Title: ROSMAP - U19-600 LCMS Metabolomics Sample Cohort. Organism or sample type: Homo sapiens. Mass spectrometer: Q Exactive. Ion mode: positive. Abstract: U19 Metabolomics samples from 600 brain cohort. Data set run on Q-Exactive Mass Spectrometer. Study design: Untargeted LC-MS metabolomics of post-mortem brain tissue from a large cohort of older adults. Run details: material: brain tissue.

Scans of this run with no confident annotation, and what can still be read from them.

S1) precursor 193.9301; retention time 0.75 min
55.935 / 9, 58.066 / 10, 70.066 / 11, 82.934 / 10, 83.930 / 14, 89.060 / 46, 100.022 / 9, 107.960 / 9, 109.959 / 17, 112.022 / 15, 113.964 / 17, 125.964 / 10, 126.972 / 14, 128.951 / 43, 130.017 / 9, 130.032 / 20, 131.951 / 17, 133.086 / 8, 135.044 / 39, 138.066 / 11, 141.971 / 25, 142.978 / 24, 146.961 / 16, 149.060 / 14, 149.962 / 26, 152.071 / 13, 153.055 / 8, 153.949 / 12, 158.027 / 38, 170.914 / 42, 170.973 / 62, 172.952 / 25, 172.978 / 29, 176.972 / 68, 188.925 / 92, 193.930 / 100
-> Reads as inorganic or metal-containing ion. Confidence 0.80.

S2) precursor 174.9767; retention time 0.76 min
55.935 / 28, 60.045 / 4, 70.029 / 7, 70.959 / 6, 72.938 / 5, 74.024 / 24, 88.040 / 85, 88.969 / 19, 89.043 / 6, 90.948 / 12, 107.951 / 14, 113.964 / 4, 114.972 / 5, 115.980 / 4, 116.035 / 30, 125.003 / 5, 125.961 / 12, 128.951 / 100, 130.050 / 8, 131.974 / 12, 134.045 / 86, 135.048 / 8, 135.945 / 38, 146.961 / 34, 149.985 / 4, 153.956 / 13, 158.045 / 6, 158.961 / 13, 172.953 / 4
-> Reads as inorganic or metal-containing ion. Confidence 0.80.

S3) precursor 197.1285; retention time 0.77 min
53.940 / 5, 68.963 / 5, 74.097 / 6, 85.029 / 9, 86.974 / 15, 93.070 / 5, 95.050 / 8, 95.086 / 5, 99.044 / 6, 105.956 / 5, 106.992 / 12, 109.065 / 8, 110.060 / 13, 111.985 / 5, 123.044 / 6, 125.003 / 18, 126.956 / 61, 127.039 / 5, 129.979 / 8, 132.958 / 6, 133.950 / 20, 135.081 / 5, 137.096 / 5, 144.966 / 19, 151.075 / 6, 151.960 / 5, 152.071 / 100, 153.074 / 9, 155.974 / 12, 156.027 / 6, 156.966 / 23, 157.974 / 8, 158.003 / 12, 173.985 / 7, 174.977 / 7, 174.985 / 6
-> Ion formula probably C10H17N2O2+. Some main peaks are unassigned, so the spectrum may be mixed.

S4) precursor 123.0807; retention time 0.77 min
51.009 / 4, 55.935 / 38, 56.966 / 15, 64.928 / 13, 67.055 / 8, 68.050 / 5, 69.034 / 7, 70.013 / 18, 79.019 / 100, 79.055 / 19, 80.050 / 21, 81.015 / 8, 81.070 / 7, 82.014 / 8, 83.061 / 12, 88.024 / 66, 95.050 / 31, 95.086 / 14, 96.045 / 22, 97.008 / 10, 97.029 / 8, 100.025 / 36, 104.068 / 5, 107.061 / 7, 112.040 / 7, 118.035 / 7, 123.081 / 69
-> C8H11O+; most likely C8H10O as [M+H]+. No structure assigned.

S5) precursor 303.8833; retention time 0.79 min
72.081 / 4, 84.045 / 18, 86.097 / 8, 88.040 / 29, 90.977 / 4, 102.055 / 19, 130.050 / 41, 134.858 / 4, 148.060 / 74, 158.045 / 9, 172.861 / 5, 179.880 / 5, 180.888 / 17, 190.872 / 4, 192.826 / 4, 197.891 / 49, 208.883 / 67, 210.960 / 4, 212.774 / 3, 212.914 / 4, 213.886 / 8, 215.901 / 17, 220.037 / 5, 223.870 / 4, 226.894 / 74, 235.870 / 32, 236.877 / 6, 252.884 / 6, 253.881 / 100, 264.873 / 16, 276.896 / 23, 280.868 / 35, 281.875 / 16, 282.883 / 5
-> Reads as inorganic or metal-containing ion. Confidence 0.80.

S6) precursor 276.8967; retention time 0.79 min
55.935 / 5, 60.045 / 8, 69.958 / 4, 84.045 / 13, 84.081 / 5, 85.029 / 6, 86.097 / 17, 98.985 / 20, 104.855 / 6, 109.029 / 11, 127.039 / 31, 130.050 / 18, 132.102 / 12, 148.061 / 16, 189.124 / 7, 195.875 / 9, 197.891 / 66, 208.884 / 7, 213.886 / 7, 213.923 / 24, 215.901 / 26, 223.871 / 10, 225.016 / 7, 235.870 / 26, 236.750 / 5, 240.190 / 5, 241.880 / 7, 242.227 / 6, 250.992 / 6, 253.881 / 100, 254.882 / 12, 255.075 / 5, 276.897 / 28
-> Reads as inorganic or metal-containing ion. Confidence 0.80.

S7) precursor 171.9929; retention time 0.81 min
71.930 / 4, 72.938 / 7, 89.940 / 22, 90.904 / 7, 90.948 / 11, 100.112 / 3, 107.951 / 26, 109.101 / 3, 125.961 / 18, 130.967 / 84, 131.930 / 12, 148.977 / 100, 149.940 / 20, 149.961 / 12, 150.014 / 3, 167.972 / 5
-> Reads as inorganic or metal-containing ion. Confidence 0.80.

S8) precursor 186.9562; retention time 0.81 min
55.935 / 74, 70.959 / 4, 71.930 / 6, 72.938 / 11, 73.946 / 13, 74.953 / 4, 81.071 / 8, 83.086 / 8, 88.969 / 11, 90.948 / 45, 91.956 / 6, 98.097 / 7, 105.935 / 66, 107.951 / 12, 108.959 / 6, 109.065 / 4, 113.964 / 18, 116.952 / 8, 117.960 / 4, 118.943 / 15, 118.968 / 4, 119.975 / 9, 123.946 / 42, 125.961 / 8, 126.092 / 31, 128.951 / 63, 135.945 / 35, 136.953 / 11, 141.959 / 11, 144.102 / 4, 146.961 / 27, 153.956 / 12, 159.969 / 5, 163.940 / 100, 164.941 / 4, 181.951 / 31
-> Reads as inorganic or metal-containing ion. Confidence 0.80.

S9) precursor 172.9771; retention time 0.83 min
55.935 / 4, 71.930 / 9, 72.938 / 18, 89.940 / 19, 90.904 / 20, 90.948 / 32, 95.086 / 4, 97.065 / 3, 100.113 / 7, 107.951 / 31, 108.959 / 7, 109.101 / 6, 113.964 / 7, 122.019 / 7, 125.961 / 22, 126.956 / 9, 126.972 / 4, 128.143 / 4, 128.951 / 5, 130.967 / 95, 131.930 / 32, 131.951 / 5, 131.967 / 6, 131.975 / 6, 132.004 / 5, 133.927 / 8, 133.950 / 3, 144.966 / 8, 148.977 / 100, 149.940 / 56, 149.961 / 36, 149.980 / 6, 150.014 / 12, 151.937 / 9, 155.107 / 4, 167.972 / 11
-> Reads as inorganic or metal-containing ion. Confidence 0.80.

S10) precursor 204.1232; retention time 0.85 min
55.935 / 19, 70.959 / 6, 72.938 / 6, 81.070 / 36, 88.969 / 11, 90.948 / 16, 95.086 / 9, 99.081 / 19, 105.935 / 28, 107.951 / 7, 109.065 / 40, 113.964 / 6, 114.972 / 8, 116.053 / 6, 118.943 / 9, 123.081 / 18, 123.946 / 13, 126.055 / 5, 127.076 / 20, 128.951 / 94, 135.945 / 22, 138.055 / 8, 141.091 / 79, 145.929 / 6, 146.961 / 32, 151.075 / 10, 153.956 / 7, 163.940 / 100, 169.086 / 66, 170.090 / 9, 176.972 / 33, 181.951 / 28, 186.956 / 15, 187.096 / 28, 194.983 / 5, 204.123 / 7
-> C9H18NO4+; most likely C9H14O4 as [M+NH4]+. No structure assigned. Some main peaks are unassigned, so the spectrum may be mixed.

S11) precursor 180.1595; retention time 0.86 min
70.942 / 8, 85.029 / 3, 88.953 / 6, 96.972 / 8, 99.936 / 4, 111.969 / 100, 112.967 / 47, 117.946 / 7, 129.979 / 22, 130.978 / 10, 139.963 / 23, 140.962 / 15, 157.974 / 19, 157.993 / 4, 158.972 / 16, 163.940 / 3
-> Reads as inorganic or metal-containing ion. A better scan would help confirm this. Confidence 0.78.

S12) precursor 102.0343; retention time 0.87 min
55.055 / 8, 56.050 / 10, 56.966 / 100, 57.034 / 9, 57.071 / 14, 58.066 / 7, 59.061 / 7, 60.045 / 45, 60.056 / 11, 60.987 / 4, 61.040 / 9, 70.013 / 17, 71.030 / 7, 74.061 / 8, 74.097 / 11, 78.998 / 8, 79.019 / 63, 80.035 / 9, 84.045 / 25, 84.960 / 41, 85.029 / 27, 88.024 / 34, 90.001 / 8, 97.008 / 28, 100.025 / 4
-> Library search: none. Formula: undetermined.

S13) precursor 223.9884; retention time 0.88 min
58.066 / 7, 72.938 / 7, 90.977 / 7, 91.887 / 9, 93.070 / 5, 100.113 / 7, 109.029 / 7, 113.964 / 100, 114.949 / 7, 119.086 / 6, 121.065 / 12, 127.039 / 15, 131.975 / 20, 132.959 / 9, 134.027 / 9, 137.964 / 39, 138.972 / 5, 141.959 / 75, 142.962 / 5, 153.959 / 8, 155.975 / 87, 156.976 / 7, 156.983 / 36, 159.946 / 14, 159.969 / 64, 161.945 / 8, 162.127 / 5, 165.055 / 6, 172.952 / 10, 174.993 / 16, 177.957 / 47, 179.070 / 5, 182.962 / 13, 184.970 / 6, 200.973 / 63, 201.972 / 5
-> Reads as inorganic or metal-containing ion. Confidence 0.80.

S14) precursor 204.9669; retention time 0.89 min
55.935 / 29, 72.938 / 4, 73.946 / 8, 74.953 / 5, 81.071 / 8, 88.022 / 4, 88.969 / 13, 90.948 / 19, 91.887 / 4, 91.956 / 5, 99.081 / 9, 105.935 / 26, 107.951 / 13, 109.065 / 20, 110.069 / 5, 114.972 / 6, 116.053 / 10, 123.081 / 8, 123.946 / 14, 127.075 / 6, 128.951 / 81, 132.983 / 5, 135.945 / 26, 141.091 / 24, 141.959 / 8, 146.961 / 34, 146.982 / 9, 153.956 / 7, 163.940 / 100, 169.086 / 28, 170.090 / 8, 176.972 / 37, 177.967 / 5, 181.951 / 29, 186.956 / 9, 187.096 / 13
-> Reads as inorganic or metal-containing ion. Confidence 0.80.

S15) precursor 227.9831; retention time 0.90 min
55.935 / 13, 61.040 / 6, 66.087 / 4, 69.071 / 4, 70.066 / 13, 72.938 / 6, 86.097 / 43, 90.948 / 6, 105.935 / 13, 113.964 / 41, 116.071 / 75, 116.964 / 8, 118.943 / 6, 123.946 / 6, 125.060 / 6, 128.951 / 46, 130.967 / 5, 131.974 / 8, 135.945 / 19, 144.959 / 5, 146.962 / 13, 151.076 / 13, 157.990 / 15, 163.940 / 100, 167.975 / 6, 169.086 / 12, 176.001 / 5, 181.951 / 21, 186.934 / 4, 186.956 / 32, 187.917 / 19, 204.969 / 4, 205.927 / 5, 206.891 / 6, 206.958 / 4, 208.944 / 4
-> Reads as inorganic or metal-containing ion. Confidence 0.80.

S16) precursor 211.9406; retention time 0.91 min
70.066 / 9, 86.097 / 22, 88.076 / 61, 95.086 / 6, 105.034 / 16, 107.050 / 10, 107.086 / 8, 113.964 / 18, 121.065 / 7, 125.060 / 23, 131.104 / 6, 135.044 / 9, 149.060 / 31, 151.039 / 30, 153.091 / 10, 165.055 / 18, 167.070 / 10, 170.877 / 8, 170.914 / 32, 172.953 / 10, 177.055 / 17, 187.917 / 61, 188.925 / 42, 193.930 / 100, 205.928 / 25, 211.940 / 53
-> Reads as inorganic or metal-containing ion. Confidence 0.80.
